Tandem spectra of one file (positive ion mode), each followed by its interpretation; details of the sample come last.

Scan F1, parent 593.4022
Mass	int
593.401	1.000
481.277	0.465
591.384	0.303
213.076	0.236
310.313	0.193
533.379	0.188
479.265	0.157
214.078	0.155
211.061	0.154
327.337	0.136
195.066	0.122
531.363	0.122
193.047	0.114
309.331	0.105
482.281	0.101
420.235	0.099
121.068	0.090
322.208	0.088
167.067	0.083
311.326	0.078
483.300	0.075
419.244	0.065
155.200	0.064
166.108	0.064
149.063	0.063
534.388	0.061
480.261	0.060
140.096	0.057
Best ion formula, uncertain: C32H58NaO8+. Retention 10.2 min.

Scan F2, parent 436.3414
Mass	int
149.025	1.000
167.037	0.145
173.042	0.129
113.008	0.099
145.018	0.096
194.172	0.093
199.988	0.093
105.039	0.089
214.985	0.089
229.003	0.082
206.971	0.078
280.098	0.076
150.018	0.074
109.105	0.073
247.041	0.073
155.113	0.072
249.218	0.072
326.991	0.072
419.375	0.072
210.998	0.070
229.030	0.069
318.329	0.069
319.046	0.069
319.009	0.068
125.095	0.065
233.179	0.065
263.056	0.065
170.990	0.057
Best ion formula, uncertain: C26H46NO4+. Retention 9.9 min.

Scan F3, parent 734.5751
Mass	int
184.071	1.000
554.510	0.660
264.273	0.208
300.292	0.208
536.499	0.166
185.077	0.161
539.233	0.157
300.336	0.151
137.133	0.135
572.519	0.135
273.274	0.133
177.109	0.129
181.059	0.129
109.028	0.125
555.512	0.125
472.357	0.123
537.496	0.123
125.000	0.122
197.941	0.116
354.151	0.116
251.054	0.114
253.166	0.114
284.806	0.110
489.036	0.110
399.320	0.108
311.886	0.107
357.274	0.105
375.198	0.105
Mass differences fit C6H12O6 to 554.510. Low-mass fragments fit 137.133 C10H17+. Retention 10.3 min.

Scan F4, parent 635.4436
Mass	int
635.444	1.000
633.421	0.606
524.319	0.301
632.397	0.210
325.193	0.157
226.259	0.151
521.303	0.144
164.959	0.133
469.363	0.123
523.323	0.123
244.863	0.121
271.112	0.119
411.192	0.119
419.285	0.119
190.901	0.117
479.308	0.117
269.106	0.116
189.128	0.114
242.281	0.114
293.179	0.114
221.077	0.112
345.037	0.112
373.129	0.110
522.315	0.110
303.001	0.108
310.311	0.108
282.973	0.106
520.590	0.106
No confident match or formula. Retention 10.5 min.

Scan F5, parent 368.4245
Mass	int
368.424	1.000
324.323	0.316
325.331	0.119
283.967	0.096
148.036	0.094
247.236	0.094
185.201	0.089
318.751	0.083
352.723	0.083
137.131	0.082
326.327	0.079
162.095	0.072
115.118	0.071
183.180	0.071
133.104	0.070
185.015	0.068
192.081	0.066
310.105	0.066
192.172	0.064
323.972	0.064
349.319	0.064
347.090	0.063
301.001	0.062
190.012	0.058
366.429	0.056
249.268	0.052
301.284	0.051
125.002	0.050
Best ion formula, uncertain: C25H54N+. Retention 10.1 min.

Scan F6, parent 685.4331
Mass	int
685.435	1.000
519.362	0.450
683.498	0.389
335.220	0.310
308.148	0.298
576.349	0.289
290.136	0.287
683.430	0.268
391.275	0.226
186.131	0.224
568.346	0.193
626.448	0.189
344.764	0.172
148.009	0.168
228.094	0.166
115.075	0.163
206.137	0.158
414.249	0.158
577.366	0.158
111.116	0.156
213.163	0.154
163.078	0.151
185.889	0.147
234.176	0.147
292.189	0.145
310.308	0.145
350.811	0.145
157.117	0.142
Composition C42H63NaO4P+; not identified further. This ion alone may not settle the call. Retention 10.5 min.

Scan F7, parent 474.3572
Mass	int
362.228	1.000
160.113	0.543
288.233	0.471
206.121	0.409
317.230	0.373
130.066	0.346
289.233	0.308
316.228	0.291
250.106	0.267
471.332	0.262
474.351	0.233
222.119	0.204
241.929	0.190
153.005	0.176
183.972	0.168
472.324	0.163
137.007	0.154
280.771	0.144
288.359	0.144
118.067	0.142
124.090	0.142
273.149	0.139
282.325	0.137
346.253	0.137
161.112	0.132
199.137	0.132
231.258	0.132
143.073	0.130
Best ion formula, uncertain: C29H48NO4+. Some main peaks are unassigned, so the spectrum may be mixed. Retention 10.5 min.

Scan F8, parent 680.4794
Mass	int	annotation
551.327	1.000	C34H48O4P+
663.452	0.948	C42H64O4P+ (loss of NH3)
607.388	0.936	C38H56O4P+ (loss of C4H11N)
495.265	0.672	C30H40O4P+
664.452	0.553	C41H63NO4P+ (loss of CH4)
552.332	0.534
608.395	0.533	C38H57O4P+•
496.272	0.397	C30H41O4P+•
677.406	0.211
477.314	0.204	C28H46O4P+
413.262	0.178
665.453	0.159
678.442	0.150
293.173	0.131
439.206	0.121	C26H32O4P+
609.399	0.121
478.332	0.120
495.340	0.110
663.516	0.107
553.329	0.099
110.106	0.098
477.367	0.093
175.134	0.084
358.192	0.082
98.104	0.078
607.576	0.077
620.105	0.074
242.851	0.072
Best ion formula, uncertain: C42H67NO4P+. Class: Organic phosphoric acids and derivatives. Confidence 0.65. Retention 9.9 min.

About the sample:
Species: Mus musculus
MS platform: maXis
Extract: methanol-water (1:1)
Sex: female
Genotype: germ free
Health: healthy
Method: extraction methanol-water (1:1); C18 positive ESI
Study: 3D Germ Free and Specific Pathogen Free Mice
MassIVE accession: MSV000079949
